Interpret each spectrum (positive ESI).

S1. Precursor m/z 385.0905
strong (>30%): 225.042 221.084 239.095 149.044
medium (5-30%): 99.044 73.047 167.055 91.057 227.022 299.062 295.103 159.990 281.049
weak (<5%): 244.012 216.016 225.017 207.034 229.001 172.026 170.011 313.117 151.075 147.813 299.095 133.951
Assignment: Likely siloxane background ion. Retention time: 3.5 min.

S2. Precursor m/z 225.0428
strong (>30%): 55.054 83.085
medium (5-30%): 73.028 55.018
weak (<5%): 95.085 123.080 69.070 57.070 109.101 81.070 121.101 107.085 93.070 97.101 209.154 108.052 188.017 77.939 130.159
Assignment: Tentative formulas, best first: C7H13O6S+ (score 0.80, explains 73%). If right, neutral C7H12O6S, [M+H]+. Under C7H13O6S+: main product ions: 95.085 C7H11+, 83.085 C6H11+, 73.028 C3H5O2+, 55.054 C4H7+, 55.018 C3H3O+. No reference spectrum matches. Retention time: 3.7 min.

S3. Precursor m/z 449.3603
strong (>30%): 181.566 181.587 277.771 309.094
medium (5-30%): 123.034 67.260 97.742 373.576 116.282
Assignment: The ion is C26H50NaO4+. This ion alone may not settle the call. Much of the strong signal is not assigned to this ion. Retention time: 3.7 min.

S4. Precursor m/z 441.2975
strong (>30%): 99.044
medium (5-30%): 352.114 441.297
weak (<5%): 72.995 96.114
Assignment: [M+Na]+ of C26H42O4, probably Maxacalcitol, C=C1C(=CC=C2CCCC3(C)C2CCC3C(C)OCCC(C)(C)O)CC(O)CC1O. Retention time: 3.3 min.
Assigned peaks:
99.044 = C5H7O2+
441.297 = C26H42NaO4+ (precursor)
Ranked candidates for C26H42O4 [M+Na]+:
Maxacalcitol, C=C1C(=CC=C2CCCC3(C)C2CCC3C(C)OCCC(C)(C)O)CC(O)CC1O, p=0.71
not listed, p=0.29

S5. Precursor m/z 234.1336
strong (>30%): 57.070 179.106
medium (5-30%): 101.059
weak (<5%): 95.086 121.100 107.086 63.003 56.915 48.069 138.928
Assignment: Tentative composition C10H20NO5+. A better scan would help confirm this. Retention time: 3.5 min.
Assigned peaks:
57.070 = C4H9+
95.086 = C7H11+
101.059 = C5H9O2+
107.086 = C8H11+
121.100 = C9H13+

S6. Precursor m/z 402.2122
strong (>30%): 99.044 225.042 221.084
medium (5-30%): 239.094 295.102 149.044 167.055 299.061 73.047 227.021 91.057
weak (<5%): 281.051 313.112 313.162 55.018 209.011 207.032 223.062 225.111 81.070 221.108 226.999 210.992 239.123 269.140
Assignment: Likely siloxane background ion. Retention time: 3.7 min.

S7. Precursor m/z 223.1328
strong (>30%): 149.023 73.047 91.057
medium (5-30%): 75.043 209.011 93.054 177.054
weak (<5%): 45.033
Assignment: Tentative composition C13H19O3+. The call may need more than this one scan. Much of the strong signal is not assigned to this ion. Retention time: 3.3 min.

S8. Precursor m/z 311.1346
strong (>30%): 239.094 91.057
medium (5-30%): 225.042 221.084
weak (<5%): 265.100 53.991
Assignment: Likely siloxane background ion. A better scan would help confirm this. Retention time: 3.6 min.

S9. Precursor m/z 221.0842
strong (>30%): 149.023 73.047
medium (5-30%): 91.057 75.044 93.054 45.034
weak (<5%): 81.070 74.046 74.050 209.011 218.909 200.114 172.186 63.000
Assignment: By mass alone: 93.054 C3H9O3+, 75.044 C3H7O2+, 45.034 C2H5O+. Formula: undetermined. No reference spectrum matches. Retention time: 3.6 min.

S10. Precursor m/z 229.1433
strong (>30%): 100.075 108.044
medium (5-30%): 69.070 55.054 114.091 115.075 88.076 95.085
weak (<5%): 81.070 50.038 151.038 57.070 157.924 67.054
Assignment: Tentative composition C12H21O4+. This ion alone may not settle the call. Much of the strong signal is not assigned to this ion. Retention time: 3.4 min.

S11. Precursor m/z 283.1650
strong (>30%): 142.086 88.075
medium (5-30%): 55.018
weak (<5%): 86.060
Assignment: Tentative composition C14H23N2O4+. Retention time: 3.4 min.
Assigned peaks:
55.018 = C3H3O+
88.075 = C4H10NO+
142.086 = C7H12NO2+

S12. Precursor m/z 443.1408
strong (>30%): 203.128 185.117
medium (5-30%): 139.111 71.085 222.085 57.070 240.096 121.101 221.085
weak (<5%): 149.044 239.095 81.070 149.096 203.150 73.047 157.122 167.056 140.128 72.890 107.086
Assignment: By mass alone: 139.111 C9H15O+, 121.101 C9H13+, 71.085 C5H11+, 57.070 C4H9+. Formula: undetermined. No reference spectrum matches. Retention time: 3.3 min.

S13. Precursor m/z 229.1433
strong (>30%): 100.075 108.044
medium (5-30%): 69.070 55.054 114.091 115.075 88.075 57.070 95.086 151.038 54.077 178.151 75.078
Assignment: Tentative composition C12H21O4+. This ion alone may not settle the call. Much of the strong signal is not assigned to this ion. Retention time: 3.8 min.

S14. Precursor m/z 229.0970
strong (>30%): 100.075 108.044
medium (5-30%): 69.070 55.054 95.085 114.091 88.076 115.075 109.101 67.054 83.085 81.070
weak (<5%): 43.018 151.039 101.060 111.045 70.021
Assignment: Tentative composition C13H13N2O2+. A better scan would help confirm this. Retention time: 3.3 min.
Assigned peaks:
43.018 = C2H3O+
55.054 = C4H7+
67.054 = C5H7+
69.070 = C5H9+
81.070 = C6H9+
101.060 = C5H9O2+
108.044 = C6H6NO+

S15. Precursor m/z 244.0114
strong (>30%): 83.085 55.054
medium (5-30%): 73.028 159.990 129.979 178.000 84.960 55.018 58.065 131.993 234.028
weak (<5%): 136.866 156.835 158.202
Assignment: By mass alone: 73.028 C3H5O2+, 58.065 C3H8N+, 55.018 C3H3O+. Formula: undetermined. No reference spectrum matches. Retention time: 3.5 min.

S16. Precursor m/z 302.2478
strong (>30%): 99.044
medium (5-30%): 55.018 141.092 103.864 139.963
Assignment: By mass alone: 99.044 C5H7O2+, 55.018 C3H3O+. Formula: undetermined. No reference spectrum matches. Retention time: 3.5 min.

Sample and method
Organism or sample type: Homo sapiens
MS platform: Orbitrap Eclipse
Material: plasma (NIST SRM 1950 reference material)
Dataset: Maximizing MS/MS Acquisition for Lipidomics Using Capillary Separation and Orbitrap Tribrid Mass Spectrometer
Keywords: lipidomics, nanoLC, tribrid instrument
